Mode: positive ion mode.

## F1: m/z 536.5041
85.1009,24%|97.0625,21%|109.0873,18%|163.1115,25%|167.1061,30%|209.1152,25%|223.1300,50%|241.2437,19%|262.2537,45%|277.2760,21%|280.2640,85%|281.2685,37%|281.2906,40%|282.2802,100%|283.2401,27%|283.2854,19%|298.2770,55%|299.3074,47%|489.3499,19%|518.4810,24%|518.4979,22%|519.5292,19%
Best ion formula, uncertain: C34H66NO3+. Eluted at 8.9 min.

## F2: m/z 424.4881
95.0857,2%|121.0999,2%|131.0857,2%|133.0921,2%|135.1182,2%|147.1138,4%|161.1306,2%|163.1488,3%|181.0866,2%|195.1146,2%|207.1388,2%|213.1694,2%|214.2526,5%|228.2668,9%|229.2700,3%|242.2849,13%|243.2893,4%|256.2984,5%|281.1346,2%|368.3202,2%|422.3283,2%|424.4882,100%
Best ion formula, uncertain: C29H62N+. Eluted at 8.7 min.

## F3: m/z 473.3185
86.1051,9%|95.0496,18%|97.0684,6%|111.0800,9%|131.0882,8%|161.1319,8% "C12H17+"|173.0417,7%|215.1135,6%|231.1809,7%|249.0664,49% "C13H14O3P+"|251.0782,6%|301.0988,7%|305.1308,78% "C17H22O3P+"|306.1339,26%|307.1530,6%|339.3112,6%|361.1937,100% "C21H30O3P+"|362.1967,21%|417.2542,17% "C25H38O3P+ (loss of C4H8)"|418.2560,8%|470.3919,11%|471.4151,14%
Likely formula C29H45O3P ([M+H]+, ion C29H46O3P+). Estimated probability 0.89. Eluted at 8.3 min.
Chance of each structure for C29H45O3P [M+H]+: CC(C)(C)c1ccc(OP(C)(=O)Oc2ccc(C(C)(C)C)cc2C(C)(C)C)c(C(C)(C)C)c1 25%; bis(2,4-ditert-butylphenyl) methyl phosphite, COP(Oc1ccc(C(C)(C)C)cc1C(C)(C)C)Oc1ccc(C(C)(C)C)cc1C(C)(C)C 14%; Cc1cc(C(C)(C)C)c(OP(O)Oc2ccc(C(C)(C)C)cc2C(C)(C)C)c(C(C)(C)C)c1 11%; something else 50%

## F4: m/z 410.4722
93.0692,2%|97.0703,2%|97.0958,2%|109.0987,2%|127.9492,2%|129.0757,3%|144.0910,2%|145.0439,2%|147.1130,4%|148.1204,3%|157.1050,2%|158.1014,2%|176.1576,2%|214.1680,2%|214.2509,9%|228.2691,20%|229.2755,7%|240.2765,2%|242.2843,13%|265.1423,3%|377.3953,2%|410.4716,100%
Ion formula C28H60N+; adduct and structure open. Eluted at 8.5 min.

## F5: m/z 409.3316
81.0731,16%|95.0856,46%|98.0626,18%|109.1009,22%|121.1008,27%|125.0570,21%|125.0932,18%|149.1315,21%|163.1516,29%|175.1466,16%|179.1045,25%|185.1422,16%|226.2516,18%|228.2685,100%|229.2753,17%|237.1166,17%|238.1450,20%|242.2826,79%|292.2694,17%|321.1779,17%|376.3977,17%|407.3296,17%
Best ion formula, uncertain: C25H45O4+. Some main peaks are unassigned, so the spectrum may be mixed. Eluted at 8.2 min.

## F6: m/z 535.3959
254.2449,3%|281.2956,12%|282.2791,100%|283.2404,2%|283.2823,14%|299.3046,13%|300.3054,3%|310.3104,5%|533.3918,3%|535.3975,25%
Best ion formula, uncertain: C30H56NaO6+. Another ion of the same compound would help confirm this. Some main peaks are unassigned, so the spectrum may be mixed. Eluted at 8.7 min.

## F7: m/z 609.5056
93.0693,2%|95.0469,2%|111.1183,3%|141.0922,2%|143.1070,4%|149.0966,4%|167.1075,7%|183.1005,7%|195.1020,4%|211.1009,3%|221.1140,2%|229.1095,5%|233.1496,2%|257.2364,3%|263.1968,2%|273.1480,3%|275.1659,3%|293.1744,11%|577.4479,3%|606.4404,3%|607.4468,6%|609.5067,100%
Low-mass fragments fit 149.0966 C10H13O+, 143.1070 C8H15O2+, 93.0693 C7H9+. No confident formula. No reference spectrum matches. Eluted at 8.8 min.

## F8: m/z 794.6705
89.0593,2%|95.0851,3%|107.0852,2%|133.0848,10%|177.1108,3%|189.1261,2%|241.2139,5%|251.1263,3%|255.2322,57% "C16H31O2+"|256.2352,14%|257.2402,3%|269.2479,25% "C17H33O2+"|270.2521,4%|283.2629,100% "C18H35O2+"|284.2675,23%|285.2713,5%|299.2626,3%|351.1809,2%|763.5013,2%|791.5470,4%|792.5428,5%|794.6740,9% "C44H92NO10+ (precursor)"
Likely formula C44H88O10 ([M+NH4]+, ion C44H92NO10+). Estimated probability 0.80. Eluted at 8.5 min.
Chance of each structure for C44H88O10 [M+NH4]+: CCCCCCCCCCCCCCCC(=O)OCCOCCOCCOCCOCCOCCOCCOCCOCCCCCCCCCCCC 48%; CCCCCCCCCCCCCCOCCOCCOCCOCCOCCOCCOCCOCCOC(=O)CCCCCCCCCCCCC (in silico) 5%; something else 47%

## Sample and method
Source: Homo sapiens
Acquired on: maXis
Study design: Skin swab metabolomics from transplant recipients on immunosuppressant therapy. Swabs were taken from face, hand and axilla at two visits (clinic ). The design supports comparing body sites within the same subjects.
Run details: method: reverse phase C18, ESI positive, maXis Impact HD; material: face skin swab; side: Left; time: clinic visit; clinical group: transplant recipients, chronic illness; treatment: immunosuppressant therapy after organ transplant; extract: methanol 100%
Project: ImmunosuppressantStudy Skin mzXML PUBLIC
